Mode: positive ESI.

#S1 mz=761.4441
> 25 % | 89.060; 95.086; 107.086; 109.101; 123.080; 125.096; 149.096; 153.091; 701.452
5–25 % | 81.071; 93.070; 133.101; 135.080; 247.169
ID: Likely formula C40H66O12 ([M+Na]+, ion C40H66NaO12+). Another ion of the same compound would help confirm this. (p = 0.81). Retention 14.2 min.

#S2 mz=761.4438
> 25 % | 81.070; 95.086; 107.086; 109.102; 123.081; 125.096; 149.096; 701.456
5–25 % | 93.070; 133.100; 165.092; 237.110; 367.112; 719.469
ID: Best ion formula, uncertain: C40H66NaO12+. Another ion of the same compound would help confirm this. (p = 0.74). Retention 14.3 min.

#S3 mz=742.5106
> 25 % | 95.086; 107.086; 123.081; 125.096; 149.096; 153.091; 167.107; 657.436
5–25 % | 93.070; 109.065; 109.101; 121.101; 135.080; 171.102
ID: [M+NH4]+ of C40H68O11; best candidate, uncertain: Nigericin, COC1CC(CC2CCC(C)C(C(C)C(=O)O)O2)OC2(OC(C)(C3CCC(C)(C4OC(C5OC(O)(CO)C(C)CC5C)CC4C)O3)CC2C)C1C. (p = 0.53). Retention 14.4 min.
Candidates for C40H68O11 [M+NH4]+, with the chance of each: Nigericin, COC1CC(CC2CCC(C)C(C(C)C(=O)O)O2)OC2(OC(C)(C3CCC(C)(C4OC(C5OC(O)(CO)C(C)CC5C)CC4C)O3)CC2C)C1C: 0.53; Abierixin, COC1CC(CC(O)CCC(C)C=C(C)C(=O)O)OC2(OC(C)(C3CCC(C)(C4OC(C5OC(O)(CO)C(C)CC5C)CC4C)O3)CC2C)C1C: 0.12; CC1CC(C)C(O)(CO)OC1C1CC(C)C(C2(C)CCC(C3(C)CC(C)C4(OC(CC5CCC(C)C(C(C)C(=O)O)O5)CC(CO)C4C)O3)O2)O1: 0.04; not listed: 0.31

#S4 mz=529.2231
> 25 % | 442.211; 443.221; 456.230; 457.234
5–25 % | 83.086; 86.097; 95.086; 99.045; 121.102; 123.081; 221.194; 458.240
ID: Best ion formula, uncertain: C33H29N4O3+. Another ion of the same compound would help confirm this. Retention 14.4 min.

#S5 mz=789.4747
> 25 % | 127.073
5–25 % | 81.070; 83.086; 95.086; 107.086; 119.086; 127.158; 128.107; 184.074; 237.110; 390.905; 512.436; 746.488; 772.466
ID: Best ion formula, uncertain: C42H70NaO12+. Another ion of the same compound would help confirm this. (p = 0.69). Retention 14.0 min.

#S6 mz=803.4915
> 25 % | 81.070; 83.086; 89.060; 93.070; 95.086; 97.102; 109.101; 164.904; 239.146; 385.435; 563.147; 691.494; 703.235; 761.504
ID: Likely formula C43H72O12 ([M+Na]+, ion C43H72NaO12+). Another ion of the same compound would help confirm this. (p = 0.82). Retention 14.2 min.

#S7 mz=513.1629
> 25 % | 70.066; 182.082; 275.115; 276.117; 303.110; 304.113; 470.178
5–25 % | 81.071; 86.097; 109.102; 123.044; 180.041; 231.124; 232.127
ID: Best ion formula, uncertain: C27H26N2NaO7+. Another ion of the same compound would help confirm this. (p = 0.81). Retention 13.9 min.

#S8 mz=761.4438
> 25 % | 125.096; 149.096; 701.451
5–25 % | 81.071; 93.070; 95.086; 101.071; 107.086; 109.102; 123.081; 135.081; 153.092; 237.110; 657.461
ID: Likely formula C40H66O12 ([M+Na]+, ion C40H66NaO12+). Another ion of the same compound would help confirm this. (p = 0.76). Retention 14.1 min.

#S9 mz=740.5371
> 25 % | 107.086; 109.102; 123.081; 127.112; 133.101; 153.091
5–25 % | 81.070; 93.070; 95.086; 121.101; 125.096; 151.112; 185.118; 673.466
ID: Small ions: 127.112 C8H15O+, 109.102 C8H13+, 107.086 C8H11+. Retention 14.5 min.

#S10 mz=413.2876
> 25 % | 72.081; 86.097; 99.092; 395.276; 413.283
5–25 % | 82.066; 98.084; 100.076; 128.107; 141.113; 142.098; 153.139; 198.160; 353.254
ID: [M+H]+ of C19H36N6O4; probably Leupeptin analogue LVR (or VLR), CC(=O)NC(CC(C)C)C(=O)NC(C(=O)NC(C=O)CCCN=C(N)N)C(C)C or a near isomer. Likely class: Carboxylic acids and derivatives. (p = 0.71). Retention 14.1 min.

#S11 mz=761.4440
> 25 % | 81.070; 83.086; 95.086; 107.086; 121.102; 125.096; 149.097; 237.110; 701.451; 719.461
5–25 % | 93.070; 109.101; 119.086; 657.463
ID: Likely formula C40H66O12 ([M+Na]+, ion C40H66NaO12+). Another ion of the same compound would help confirm this. (p = 0.72). Retention 14.3 min.

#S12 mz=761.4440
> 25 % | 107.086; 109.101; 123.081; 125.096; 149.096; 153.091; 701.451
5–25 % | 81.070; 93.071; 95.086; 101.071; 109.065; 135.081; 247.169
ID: Best ion formula, uncertain: C40H66NaO12+. Another ion of the same compound would help confirm this. (p = 0.62). Retention 14.1 min.

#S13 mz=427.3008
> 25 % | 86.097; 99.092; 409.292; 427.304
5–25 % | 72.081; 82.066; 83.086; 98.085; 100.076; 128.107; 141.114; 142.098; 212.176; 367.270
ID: [M+H]+ of C20H38N6O4; probably leupeptin, CC(=O)NC(CC(C)C)C(=O)NC(CC(C)C)C(=O)NC(C=O)CCCNC(=N)N or a near isomer. Likely class: Carboxylic acids and derivatives. (p = 0.72). Retention 14.0 min.
Candidates for C20H38N6O4 [M+H]+, with the chance of each: leupeptin, CC(=O)NC(CC(C)C)C(=O)NC(CC(C)C)C(=O)NC(C=O)CCCNC(=N)N: 0.34; not listed: 0.66

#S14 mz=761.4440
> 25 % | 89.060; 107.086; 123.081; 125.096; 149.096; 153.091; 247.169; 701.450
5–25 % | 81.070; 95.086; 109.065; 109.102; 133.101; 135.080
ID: Likely formula C40H66O12 ([M+Na]+, ion C40H66NaO12+). Another ion of the same compound would help confirm this. (p = 0.83). Retention 14.2 min.

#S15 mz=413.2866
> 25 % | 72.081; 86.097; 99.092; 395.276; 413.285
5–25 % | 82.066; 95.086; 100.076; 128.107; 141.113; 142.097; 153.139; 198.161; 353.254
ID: [M+H]+ of C19H36N6O4; probably Leupeptin analogue LVR (or VLR), CC(=O)NC(CC(C)C)C(=O)NC(C(=O)NC(C=O)CCCN=C(N)N)C(C)C or a near isomer. Likely class: Carboxylic acids and derivatives. (p = 0.71). Retention 14.3 min.

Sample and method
Organism or sample type: Streptomyces cattleya
MS platform: Q Exactive
Study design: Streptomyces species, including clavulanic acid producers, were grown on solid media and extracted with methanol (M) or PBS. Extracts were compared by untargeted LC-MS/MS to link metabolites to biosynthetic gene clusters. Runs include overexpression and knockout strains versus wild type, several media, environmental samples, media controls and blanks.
Medium: R5A
Extract: methanol
Genotype: wild type
Dataset: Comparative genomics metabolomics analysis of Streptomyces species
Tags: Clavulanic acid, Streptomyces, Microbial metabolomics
